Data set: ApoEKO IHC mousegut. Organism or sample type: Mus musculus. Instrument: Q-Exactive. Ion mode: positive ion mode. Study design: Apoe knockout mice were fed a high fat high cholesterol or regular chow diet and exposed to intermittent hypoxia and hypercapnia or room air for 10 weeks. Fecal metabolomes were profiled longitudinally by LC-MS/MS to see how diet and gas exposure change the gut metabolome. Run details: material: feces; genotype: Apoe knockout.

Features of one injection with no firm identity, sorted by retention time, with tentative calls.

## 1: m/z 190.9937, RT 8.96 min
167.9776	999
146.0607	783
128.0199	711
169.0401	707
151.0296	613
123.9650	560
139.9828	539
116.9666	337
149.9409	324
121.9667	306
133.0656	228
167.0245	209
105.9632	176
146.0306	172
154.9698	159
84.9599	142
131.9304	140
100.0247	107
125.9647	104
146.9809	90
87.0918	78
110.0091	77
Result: Likely inorganic or metal-containing ion. A better scan would help confirm this. Confidence 0.78.

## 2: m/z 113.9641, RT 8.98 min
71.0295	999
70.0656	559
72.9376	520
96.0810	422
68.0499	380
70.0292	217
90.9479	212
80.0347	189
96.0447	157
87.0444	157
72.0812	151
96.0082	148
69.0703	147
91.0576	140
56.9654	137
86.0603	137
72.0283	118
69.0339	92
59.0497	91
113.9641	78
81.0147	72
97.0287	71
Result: No annotation.

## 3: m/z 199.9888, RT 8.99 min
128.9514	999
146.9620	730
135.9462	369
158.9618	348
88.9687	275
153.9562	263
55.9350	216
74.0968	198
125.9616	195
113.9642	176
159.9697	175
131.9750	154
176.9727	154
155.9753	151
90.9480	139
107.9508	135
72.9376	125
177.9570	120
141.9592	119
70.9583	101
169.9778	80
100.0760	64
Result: Likely inorganic or metal-containing ion. Confidence 0.80.
